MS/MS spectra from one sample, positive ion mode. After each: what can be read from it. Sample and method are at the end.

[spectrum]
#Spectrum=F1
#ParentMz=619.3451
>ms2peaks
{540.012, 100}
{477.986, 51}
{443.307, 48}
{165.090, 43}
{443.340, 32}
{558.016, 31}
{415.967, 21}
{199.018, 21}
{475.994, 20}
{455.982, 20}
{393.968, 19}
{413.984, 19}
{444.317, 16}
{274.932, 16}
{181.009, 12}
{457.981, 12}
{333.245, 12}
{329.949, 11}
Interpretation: Unknown. RT = 460 s

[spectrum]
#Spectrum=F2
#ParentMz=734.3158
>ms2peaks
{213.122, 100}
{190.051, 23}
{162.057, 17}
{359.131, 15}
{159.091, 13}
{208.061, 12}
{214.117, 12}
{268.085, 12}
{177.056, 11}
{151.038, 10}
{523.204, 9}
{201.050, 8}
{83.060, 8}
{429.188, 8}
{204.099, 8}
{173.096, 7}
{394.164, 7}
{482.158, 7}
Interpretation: By mass alone: 159.091 C10H11N2+, 83.060 C4H7N2+. RT = 223 s

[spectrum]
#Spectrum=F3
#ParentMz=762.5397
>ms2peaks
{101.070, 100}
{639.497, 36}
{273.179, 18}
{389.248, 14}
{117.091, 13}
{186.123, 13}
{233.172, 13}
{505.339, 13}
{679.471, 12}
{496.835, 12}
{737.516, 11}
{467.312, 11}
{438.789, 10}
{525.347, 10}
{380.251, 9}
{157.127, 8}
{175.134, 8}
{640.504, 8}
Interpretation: By mass alone: 117.091 C6H13O2+, 101.070 C4H9N2O+. RT = 706 s

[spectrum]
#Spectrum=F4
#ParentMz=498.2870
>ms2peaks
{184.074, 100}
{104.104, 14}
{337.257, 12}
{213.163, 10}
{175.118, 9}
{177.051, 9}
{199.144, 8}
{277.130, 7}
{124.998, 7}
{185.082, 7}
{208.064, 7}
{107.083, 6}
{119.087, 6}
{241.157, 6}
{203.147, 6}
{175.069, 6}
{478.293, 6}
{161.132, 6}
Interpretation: By mass alone: 161.132 C12H17+. RT = 253 s

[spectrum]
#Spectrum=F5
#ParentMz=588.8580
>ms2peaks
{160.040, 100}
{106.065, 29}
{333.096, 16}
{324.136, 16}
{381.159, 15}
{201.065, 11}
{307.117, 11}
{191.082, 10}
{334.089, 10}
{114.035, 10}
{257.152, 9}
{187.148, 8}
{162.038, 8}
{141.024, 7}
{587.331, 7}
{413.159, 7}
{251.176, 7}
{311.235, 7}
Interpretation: By mass alone: 106.065 C7H8N+. RT = 322 s

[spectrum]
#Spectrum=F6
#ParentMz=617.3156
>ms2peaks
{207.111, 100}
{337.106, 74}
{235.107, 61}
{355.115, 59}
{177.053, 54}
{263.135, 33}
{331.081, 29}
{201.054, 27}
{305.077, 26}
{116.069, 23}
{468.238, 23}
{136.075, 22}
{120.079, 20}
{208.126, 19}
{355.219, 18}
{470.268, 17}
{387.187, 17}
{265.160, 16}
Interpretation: No annotation. RT = 282 s

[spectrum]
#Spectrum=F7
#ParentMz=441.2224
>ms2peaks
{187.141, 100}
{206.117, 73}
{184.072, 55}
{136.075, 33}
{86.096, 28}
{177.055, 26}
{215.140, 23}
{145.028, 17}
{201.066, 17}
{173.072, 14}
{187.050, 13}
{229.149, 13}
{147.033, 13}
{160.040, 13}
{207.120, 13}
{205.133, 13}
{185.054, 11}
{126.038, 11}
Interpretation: By mass alone: 86.096 C5H12N+. RT = 211 s

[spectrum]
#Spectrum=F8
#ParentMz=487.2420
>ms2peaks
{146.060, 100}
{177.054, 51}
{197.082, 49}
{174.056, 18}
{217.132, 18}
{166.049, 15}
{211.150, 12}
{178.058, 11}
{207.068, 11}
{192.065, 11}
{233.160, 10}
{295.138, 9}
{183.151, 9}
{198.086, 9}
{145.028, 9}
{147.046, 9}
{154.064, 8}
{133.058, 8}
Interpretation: Unassigned. RT = 234 s

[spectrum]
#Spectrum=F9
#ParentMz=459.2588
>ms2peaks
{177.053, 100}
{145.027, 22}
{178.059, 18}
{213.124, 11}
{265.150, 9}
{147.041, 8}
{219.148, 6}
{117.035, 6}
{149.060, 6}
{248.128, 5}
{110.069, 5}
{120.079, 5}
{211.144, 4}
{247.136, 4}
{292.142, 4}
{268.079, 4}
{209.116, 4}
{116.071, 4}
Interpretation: Ion formula probably C24H35N4O5+. Another ion of the same compound would help confirm this. RT = 226 s.
Peak formulas, by exact mass: 116.071 C5H10NO2+; 120.079 C8H10N+; 145.027 C9H5O2+; 149.060 C9H9O2+; 177.053 C10H9O3+; 209.116 C12H17O3+; 211.144 C11H19N2O2+; 213.124 C10H17N2O3+; 219.148 C13H19N2O+; 248.128 C14H18NO3+; 265.150 C9H21N4O5+

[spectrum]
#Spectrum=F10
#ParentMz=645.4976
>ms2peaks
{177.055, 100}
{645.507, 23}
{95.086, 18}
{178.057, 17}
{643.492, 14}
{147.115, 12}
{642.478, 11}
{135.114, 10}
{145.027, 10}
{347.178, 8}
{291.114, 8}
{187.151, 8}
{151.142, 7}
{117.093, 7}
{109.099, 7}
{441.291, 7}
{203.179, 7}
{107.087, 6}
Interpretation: By mass alone: 95.086 C7H11+. RT = 612 s

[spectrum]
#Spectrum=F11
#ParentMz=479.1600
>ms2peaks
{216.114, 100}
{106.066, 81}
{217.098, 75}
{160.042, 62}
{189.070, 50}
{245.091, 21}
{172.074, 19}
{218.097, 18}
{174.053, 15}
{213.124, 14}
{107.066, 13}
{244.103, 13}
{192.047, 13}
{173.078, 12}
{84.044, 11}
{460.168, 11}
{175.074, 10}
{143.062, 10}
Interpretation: [M+NH4]+ of C21H23N3O7S; a weak lead is Lenampicillin, Cc1oc(=O)oc1COC(=O)C1N2C(=O)C(NC(=O)C(N)c3ccccc3)C2SC1(C)C or something close to it. RT = 203 s.
Peak formulas, by exact mass: 84.044 C4H6NO+; 160.042 C6H10NO2S+; 172.074 C11H10NO+; 174.053 C10H8NO2+; 175.074 C11H11O2+; 192.047 C10H10NOS+; 213.124 C10H17N2O3+; 217.098 C12H13N2O2+; 218.097 C16H12N+
Structure candidates for C21H23N3O7S [M+NH4]+, most likely first: Lenampicillin, Cc1oc(=O)oc1COC(=O)C1N2C(=O)C(NC(=O)C(N)c3ccccc3)C2SC1(C)C 0.56; something else 0.44

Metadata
Organism: Mus musculus
Mass spectrometer: maXis
Preparation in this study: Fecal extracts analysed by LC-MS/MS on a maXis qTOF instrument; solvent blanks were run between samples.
Material: feces
Time: week 2, t=0
Method: maXis qTOF, LC-MS/MS
Treatment: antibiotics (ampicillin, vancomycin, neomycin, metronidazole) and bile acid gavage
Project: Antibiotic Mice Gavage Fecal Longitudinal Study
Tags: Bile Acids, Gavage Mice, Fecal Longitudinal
